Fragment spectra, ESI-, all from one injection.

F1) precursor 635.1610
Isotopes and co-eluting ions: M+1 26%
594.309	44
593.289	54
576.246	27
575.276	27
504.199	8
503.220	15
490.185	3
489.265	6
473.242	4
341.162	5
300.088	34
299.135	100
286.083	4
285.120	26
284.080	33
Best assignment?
Best ion formula, uncertain: C29H31O16-. This scan alone may not settle the call. Much of the strong signal is not assigned to this ion. Observed at 2915 s. Collision energy 35.

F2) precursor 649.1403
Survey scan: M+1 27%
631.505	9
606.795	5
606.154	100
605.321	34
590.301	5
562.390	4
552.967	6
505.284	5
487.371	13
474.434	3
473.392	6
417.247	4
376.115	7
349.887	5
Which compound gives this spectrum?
Best ion formula, uncertain: C29H29O17-. This scan alone may not settle the call. Much of the strong signal is not assigned to this ion. Observed at 2908 s. Collision energy 35.

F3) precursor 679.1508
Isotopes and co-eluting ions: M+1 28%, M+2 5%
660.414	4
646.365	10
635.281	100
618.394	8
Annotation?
Ion formula C30H31O18-; adduct and structure open. This scan alone may not settle the call. Much of the strong signal is not assigned to this ion. Observed at 2950 s. Collision energy 35.

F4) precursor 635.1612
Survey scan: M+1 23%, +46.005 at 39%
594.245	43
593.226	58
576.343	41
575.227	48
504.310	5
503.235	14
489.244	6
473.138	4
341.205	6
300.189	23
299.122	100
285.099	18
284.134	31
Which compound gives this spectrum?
Best ion formula, uncertain: C29H31O16-. This scan alone may not settle the call. Much of the strong signal is not assigned to this ion. Observed at 2918 s. Collision energy 35.

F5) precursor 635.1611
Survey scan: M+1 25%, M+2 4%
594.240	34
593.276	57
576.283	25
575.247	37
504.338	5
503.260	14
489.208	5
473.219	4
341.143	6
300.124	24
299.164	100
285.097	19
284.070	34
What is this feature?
Best ion formula, uncertain: C29H31O16-. This scan alone may not settle the call. Observed at 2916 s. Collision energy 35.

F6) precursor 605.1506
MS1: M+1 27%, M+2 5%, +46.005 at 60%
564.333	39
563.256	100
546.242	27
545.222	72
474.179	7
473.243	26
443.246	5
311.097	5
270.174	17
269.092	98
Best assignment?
Ion formula C28H29O15-; adduct and structure open. This scan alone may not settle the call. Much of the strong signal is not assigned to this ion. Observed at 2899 s. Collision energy 35.

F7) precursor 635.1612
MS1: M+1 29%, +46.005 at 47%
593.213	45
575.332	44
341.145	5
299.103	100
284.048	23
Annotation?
Best ion formula, uncertain: C29H31O16-. Much of the strong signal is not assigned to this ion. Observed at 2927 s. Collision energy 35.

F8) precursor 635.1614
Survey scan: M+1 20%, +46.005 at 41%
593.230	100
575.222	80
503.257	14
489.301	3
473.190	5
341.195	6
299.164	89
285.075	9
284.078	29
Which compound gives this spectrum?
Best ion formula, uncertain: C29H31O16-. This scan alone may not settle the call. Much of the strong signal is not assigned to this ion. Observed at 2902 s. Collision energy 35.

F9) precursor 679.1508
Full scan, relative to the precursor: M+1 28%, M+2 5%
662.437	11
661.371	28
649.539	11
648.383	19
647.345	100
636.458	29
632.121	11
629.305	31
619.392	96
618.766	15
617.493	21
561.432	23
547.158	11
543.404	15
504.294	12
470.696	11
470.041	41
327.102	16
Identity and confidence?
Best ion formula, uncertain: C30H31O18-. Much of the strong signal is not assigned to this ion. Observed at 2951 s. Collision energy 35.

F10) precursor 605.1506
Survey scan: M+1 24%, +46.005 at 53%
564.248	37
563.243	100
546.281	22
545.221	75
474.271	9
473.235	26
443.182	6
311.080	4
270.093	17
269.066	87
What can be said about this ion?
Ion formula C28H29O15-; adduct and structure open. This scan alone may not settle the call. Much of the strong signal is not assigned to this ion. Observed at 2902 s. Collision energy 35.

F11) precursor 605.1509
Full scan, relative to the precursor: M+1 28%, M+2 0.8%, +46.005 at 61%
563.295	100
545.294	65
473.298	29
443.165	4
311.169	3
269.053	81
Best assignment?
Ion formula C28H29O15-; adduct and structure open. This scan alone may not settle the call. Much of the strong signal is not assigned to this ion. Observed at 2910 s. Collision energy 35.

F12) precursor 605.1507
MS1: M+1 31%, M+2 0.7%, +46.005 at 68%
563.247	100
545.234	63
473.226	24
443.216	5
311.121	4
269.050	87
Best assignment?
Ion formula C28H29O15-; adduct and structure open. This scan alone may not settle the call. Much of the strong signal is not assigned to this ion. Observed at 2912 s. Collision energy 35.

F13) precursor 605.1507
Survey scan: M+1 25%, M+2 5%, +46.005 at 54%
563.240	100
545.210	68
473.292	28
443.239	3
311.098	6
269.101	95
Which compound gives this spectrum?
Ion formula C28H29O15-; adduct and structure open. This scan alone may not settle the call. Much of the strong signal is not assigned to this ion. Observed at 2914 s. Collision energy 35.

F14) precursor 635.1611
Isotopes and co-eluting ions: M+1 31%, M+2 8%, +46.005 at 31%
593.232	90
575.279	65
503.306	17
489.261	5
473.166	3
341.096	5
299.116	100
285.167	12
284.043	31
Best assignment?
Best ion formula, uncertain: C29H31O16-. This scan alone may not settle the call. Much of the strong signal is not assigned to this ion. Observed at 2904 s. Collision energy 35.

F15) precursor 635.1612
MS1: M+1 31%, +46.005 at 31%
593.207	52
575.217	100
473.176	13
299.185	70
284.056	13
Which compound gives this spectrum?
Best ion formula, uncertain: C29H31O16-. This scan alone may not settle the call. Much of the strong signal is not assigned to this ion. Observed at 2953 s. Collision energy 35.

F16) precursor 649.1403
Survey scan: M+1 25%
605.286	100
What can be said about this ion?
Best ion formula, uncertain: C29H29O17-. This scan alone may not settle the call. Much of the strong signal is not assigned to this ion. Observed at 2909 s. Collision energy 35.

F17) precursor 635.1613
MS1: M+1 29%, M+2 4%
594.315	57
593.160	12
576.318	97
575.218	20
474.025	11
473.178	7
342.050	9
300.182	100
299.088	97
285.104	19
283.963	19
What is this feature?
Ion formula C29H31O16-; adduct and structure open. This scan alone may not settle the call. Much of the strong signal is not assigned to this ion. Observed at 2947 s. Collision energy 35.

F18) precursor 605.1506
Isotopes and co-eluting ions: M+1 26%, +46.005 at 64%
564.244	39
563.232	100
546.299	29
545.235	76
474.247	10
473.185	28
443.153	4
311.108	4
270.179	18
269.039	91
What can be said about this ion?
Ion formula C28H29O15-; adduct and structure open. This scan alone may not settle the call. Much of the strong signal is not assigned to this ion. Observed at 2904 s. Collision energy 35.

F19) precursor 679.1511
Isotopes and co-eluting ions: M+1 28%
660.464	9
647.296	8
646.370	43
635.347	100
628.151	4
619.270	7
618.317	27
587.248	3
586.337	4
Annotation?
Best ion formula, uncertain: C30H31O18-. Much of the strong signal is not assigned to this ion. Observed at 2954 s. Collision energy 35.

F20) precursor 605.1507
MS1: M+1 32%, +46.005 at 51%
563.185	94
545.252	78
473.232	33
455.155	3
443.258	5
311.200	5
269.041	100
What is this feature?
Best ion formula, uncertain: C28H29O15-. This scan alone may not settle the call. Much of the strong signal is not assigned to this ion. Observed at 2950 s. Collision energy 35.

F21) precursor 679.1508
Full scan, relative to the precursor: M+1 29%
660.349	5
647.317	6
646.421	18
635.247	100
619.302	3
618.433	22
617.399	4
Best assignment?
Ion formula C30H31O18-; adduct and structure open. This scan alone may not settle the call. Much of the strong signal is not assigned to this ion. Observed at 2952 s. Collision energy 35.

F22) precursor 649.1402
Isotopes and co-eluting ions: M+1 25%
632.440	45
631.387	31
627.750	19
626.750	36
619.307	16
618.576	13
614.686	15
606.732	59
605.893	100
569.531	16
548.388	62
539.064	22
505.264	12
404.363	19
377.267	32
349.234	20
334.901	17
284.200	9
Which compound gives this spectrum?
Best ion formula, uncertain: C29H29O17-. This scan alone may not settle the call. Much of the strong signal is not assigned to this ion. Observed at 2912 s. Collision energy 35.

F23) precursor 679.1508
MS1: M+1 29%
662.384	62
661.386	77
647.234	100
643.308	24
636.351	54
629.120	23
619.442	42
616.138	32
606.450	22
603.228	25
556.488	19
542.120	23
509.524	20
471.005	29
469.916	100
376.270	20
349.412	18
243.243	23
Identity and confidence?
Best ion formula, uncertain: C30H31O18-. Much of the strong signal is not assigned to this ion. Observed at 2953 s. Collision energy 35.

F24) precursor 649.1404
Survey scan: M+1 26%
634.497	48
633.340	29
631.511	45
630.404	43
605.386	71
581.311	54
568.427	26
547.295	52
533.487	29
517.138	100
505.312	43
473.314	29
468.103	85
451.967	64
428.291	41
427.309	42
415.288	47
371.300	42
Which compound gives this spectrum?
Best ion formula, uncertain: C29H29O17-. Much of the strong signal is not assigned to this ion. Observed at 2930 s. Collision energy 35.

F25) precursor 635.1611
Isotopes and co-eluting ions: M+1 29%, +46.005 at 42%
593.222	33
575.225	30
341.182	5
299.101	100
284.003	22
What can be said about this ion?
Ion formula C29H31O16-; adduct and structure open. This scan alone may not settle the call. Observed at 2928 s. Collision energy 35.

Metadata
Listed for the study as a whole: Petroselinum crispum, blank sample
Mass spectrometer: LTQ-FT (Thermo Fisher Scientific)
This injection: treatment: cultivation shelf grown, 34S labeled; organism: Petroselinum crispum; tissue: root; cultivar: Paramount
Project: LC-MS analysis of parsley
